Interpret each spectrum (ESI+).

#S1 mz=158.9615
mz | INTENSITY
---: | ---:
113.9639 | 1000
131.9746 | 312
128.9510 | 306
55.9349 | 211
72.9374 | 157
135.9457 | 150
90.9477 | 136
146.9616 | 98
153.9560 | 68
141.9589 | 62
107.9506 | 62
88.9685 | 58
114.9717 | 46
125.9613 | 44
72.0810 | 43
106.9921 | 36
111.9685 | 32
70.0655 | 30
Likely inorganic or metal-containing ion. (p = 0.80). tR 0.5 min.

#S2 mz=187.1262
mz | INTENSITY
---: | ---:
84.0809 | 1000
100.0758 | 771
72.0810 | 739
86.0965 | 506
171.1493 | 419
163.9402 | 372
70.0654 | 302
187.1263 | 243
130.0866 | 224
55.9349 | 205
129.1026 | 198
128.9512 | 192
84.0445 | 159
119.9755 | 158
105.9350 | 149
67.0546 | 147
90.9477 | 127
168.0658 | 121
Fragments with one fitting formula: 86.0965 C5H12N+, 84.0809 C5H10N+, 72.0810 C4H10N+, 70.0654 C4H8N+, 67.0546 C5H7+. Possible markers: 86.0965 (leucine or isoleucine immonium), 84.0809 (lysine or pipecolate immonium), 70.0654 (proline immonium). No confident formula. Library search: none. tR 0.5 min.

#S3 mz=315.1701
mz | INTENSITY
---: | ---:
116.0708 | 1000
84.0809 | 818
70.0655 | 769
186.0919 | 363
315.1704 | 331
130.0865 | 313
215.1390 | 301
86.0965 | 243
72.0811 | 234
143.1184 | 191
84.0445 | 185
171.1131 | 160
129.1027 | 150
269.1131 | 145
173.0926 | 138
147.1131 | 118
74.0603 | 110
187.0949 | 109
Tentative composition C18H23N2O3+. This spectrum alone may not be enough to confirm it. (p = 0.57). tR 0.5 min.

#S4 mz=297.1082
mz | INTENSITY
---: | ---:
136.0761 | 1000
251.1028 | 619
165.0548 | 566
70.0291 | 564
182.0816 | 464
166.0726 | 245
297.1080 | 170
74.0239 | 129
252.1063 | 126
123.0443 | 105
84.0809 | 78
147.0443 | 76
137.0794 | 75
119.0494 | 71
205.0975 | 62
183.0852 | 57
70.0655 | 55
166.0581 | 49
Losses from the precursor: CH2O2 to 251.1028. Tentatively NC(CC(=O)NC(Cc1ccc(O)cc1)C(=O)O)C(=O)O (C13H16N2O6, [M+H]+). (p = 0.62). tR 0.5 min.
Candidates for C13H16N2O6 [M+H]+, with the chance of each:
- NC(CC(=O)NC(Cc1ccc(O)cc1)C(=O)O)C(=O)O (0.62)
- Aspartyltyrosine, NC(CC(=O)O)C(=O)NC(Cc1ccc(O)cc1)C(=O)O (0.09)
- not listed (0.29)

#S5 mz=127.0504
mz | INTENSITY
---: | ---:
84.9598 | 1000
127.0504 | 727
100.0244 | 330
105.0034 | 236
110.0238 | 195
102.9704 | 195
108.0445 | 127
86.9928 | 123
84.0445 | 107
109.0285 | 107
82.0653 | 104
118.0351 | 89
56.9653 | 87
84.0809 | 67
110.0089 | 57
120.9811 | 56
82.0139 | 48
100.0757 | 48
Losses from the precursor: NH3 to 110.0238, HNCO to 84.0445. [M+H]+ of C5H6N2O2, probably Thymine, Cc1cnc(O)nc1O. Some main peaks are unassigned, so the spectrum may be mixed. tR 0.5 min.

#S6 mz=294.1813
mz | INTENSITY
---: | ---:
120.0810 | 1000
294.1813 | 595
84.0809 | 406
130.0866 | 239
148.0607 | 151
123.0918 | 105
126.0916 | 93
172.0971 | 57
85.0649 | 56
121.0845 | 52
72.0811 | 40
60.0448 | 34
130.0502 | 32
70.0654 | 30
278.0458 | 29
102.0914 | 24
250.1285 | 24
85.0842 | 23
Tentative composition C15H24N3O3+. Class: Carboxylic acids and derivatives. (p = 0.66). tR 0.5 min.
Candidates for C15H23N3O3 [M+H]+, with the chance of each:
- phenylalanyllysine, NCCCCC(NC(=O)C(N)Cc1ccccc1)C(=O)O (0.41)
- not listed (0.59)

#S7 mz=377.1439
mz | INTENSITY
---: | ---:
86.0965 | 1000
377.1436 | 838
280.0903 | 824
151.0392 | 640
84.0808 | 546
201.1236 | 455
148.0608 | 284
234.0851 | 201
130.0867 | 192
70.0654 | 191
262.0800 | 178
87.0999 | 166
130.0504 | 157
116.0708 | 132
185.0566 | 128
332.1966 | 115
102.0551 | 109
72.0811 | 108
Tentative composition C15H22N4NaO6+. (p = 0.68). tR 0.6 min.
Candidates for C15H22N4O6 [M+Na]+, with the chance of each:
- NC(=O)CCC(NC(=O)C1CCC(=O)N1)C(=O)N1CCCC1C(=O)O (in silico) (0.15)
- not listed (0.85)

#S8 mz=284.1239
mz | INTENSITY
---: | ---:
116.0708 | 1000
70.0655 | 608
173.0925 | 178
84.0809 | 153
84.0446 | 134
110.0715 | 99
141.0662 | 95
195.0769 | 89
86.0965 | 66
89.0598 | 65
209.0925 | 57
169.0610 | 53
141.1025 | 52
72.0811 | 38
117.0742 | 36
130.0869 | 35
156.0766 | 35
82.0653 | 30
Tentatively O=C1CCC(C(=O)NCC(=O)N2CCCC2C(=O)O)N1 or a related isomer (C12H17N3O5, [M+H]+). (p = 0.63). tR 0.6 min.
Candidates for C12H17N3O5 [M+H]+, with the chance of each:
- O=C1CCC(C(=O)NCC(=O)N2CCCC2C(=O)O)N1 (0.63)
- Cyclopetide 2, O=C(O)CCC1N=C(O)C2CCCN2C(=O)CN=C1O (0.05)
- not listed (0.32)

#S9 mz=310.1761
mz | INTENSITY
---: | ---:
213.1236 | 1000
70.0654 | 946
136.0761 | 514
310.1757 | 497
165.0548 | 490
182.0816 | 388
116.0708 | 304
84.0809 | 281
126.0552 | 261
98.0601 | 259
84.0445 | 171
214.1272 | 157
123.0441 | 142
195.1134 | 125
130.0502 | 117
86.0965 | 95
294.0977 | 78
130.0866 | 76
Likely Pro-Pro-Pro, O=C(O)C1CCCN1C(=O)C1CCCN1C(=O)C1CCCN1 or a close isomer (C15H23N3O4, [M+H]+). Class: Polypeptides. (p = 0.73). tR 0.6 min.
Candidates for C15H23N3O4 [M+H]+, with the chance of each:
- Pro-Pro-Pro, O=C(O)C1CCCN1C(=O)C1CCCN1C(=O)C1CCCN1 (0.73)
- not listed (0.27)

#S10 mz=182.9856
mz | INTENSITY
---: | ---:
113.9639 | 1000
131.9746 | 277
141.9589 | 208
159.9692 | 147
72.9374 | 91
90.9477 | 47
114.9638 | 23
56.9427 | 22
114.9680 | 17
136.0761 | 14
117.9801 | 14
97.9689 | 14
Likely inorganic or metal-containing ion. (p = 0.80). tR 0.6 min.

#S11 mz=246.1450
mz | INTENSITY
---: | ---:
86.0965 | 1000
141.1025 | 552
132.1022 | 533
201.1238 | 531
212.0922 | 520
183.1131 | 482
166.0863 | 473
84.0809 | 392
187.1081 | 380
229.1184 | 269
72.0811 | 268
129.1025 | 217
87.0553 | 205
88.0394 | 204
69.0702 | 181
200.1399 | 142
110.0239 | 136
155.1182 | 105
Losses from the precursor: NH3 to 229.1184, CH3NO to 201.1238, CH2O2 to 200.1399. Ion C10H20N3O4+, likely [M+H]+ of C10H19N3O4; structure open. Class: Carboxylic acids and derivatives. (p = 0.98). tR 0.6 min.
Candidates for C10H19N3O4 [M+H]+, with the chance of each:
- Asn-Leu, CC(C)CC(NC(=O)C(N)CC(N)=O)C(=O)O (0.12)
- Asparaginyl-Isoleucine, CCC(C)C(NC(=O)C(N)CC(N)=O)C(=O)O (0.04)
- not listed (0.84)

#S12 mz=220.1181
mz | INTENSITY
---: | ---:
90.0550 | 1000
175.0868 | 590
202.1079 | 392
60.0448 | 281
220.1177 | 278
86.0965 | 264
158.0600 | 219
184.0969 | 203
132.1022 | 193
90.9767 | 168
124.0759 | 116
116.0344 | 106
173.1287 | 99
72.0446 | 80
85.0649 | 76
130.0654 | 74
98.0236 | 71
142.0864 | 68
Losses from the precursor: H2O to 202.1079, 2 H2O to 184.0969. [M+H]+ of C9H17NO5, probably pantothenic acid, CC(C)(CO)C(O)C(=O)NCCC(=O)O. Class: Organooxygen compounds. (p = 0.85). tR 0.6 min.
Candidates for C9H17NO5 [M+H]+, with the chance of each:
- pantothenic acid, CC(C)(CO)C(O)C(=O)NCCC(=O)O (0.85)
- not listed (0.15)

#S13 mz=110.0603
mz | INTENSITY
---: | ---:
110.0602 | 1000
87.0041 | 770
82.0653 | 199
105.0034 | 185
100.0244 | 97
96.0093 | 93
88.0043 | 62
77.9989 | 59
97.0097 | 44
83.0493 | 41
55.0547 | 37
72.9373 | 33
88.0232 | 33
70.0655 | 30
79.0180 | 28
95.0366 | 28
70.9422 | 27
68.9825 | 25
Losses from the precursor: CO to 82.0653. Composition C6H8NO+; not identified further. May be an in-source fragment. tR 0.6 min.

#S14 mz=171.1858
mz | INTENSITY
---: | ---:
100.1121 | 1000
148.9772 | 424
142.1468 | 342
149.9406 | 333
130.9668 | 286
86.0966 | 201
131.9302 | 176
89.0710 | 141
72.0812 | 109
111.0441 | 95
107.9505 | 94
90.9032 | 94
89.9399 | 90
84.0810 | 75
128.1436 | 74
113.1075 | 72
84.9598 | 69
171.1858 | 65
Ion C10H23N2+, likely [M+H]+ of C10H22N2; structure open. (p = 0.85). tR 0.6 min.
Candidates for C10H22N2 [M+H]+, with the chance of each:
- N,N,N',N'-tetraethylethene-1,2-diamine, CCN(C=CN(CC)CC)CC (0.16)
- not listed (0.84)

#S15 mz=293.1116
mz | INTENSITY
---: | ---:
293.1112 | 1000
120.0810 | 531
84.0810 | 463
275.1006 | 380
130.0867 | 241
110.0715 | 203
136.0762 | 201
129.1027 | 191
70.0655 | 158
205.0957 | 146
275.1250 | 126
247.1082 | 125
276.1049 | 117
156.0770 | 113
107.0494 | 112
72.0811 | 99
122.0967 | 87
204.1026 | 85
Losses from the precursor: H2O to 275.1006. Tentative composition C12H18N2NaO5+. Another ion of the same compound would help confirm this. (p = 0.57). tR 0.6 min.

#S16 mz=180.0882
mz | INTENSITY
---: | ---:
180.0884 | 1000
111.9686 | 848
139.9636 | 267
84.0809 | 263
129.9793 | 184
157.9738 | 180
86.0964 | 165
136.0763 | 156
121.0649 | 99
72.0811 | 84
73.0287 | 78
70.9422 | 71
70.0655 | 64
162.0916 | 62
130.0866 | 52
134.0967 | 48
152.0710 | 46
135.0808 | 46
Tentative composition C7H10N5O+. This spectrum alone may not be enough to confirm it. Some main peaks are unassigned, so the spectrum may be mixed. tR 0.6 min.

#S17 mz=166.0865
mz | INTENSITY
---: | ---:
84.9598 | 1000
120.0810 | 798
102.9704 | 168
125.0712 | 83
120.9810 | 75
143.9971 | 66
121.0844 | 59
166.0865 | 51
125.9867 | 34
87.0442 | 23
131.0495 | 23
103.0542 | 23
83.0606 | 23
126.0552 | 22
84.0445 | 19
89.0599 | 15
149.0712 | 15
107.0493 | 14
Losses from the precursor: CH2O2 to 120.0810. Composition C9H12NO2+; not identified further. Some main peaks are unassigned, so the spectrum may be mixed. tR 0.7 min.

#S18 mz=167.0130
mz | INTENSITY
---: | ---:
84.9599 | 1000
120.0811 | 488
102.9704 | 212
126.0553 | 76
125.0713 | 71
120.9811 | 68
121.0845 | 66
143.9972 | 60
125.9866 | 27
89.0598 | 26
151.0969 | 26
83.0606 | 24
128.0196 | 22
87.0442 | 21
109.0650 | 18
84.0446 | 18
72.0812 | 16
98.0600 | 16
Probably not a sample metabolite as such: calcium adduct ion, CaC5H7N2O2+. (p = 0.86). tR 0.7 min.

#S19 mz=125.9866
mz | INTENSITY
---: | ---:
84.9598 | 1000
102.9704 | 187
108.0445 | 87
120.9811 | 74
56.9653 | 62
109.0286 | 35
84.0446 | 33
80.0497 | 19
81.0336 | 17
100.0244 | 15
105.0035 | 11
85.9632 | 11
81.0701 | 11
Probably not a sample metabolite as such: calcium adduct ion, CaC3H4NO2+. (p = 0.65). tR 0.7 min.

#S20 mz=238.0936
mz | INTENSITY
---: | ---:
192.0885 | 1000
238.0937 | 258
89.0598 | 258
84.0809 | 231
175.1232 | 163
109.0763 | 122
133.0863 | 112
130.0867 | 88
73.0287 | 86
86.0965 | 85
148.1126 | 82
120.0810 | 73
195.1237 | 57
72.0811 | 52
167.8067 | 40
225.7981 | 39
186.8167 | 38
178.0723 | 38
Losses from the precursor: CH2O2 to 192.0885. Tentatively Sepiapterin, CC(O)C(=O)C1=Nc2c([nH]c(N)nc2=O)NC1 (C9H11N5O3, [M+H]+). (p = 0.50). tR 0.7 min.
Candidates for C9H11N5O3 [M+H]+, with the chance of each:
- Sepiapterin, CC(O)C(=O)C1=Nc2c([nH]c(N)nc2=O)NC1 (0.50)
- not listed (0.50)

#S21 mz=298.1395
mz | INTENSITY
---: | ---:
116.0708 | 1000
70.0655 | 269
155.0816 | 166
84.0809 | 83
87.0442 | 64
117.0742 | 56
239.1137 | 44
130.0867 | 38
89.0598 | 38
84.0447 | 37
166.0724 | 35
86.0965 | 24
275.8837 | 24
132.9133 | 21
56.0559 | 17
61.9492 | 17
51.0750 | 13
Ion C13H20N3O5+, likely [M+H]+ of C13H19N3O5; structure open. (p = 0.85). tR 0.7 min.
Candidates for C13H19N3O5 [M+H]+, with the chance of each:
- CC(NC(=O)C1CCC(=O)N1)C(=O)N1CCCC1C(=O)O (in silico) (0.22)
- not listed (0.78)

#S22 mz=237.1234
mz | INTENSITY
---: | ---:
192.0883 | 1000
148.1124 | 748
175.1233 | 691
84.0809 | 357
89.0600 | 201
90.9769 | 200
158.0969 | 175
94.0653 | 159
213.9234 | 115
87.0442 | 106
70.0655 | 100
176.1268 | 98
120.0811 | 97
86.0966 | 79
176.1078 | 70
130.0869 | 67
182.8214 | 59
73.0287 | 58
Tentative composition C12H17N2O3+. (p = 0.78). tR 0.8 min.
Candidates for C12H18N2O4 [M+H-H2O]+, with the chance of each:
- pyrraline, NC(CCCCn1c(C=O)ccc1CO)C(=O)O (0.23)
- not listed (0.77)

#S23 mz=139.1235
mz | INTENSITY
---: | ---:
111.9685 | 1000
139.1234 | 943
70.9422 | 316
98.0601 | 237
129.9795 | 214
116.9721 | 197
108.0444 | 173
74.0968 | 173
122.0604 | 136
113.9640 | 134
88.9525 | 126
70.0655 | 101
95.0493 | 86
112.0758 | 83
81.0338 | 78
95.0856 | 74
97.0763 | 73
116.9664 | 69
Tentative composition C8H15N2+. This spectrum alone may not be enough to confirm it. Some main peaks are unassigned, so the spectrum may be mixed. tR 0.8 min.

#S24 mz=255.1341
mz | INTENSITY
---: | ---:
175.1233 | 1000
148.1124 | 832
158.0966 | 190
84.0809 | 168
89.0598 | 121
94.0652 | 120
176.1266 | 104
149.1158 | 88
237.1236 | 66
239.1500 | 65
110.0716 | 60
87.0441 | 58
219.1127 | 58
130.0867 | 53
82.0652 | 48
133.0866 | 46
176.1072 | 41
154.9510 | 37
Tentatively pyrraline, NC(CCCCn1c(C=O)ccc1CO)C(=O)O (C12H18N2O4, [M+H]+). Class: Carboxylic acids and derivatives. (p = 0.68). tR 0.8 min.
Candidates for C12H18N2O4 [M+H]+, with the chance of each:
- pyrraline, NC(CCCCn1c(C=O)ccc1CO)C(=O)O (0.68)
- NC(CCCCc1cc(CO)[nH]c1C=O)C(=O)O (0.04)
- not listed (0.28)

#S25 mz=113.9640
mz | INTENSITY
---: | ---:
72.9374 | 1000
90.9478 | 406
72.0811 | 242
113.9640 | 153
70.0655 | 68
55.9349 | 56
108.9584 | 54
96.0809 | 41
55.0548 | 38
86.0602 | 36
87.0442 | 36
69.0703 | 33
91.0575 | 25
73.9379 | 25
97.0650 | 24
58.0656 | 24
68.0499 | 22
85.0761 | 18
Probably not a sample metabolite as such: iron adduct ion, FeC2H4NO+. (p = 0.97). tR 0.8 min.

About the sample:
Sample origin: Mus musculus
Acquired on: Q Exactive
Study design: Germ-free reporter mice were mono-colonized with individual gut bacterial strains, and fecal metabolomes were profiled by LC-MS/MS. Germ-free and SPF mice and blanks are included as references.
Material: feces
Treatment: mono-colonized with Prevotella copri
Study: Mono-Colonized GF Reporter Mice
Tags: Germ-free, Mouse
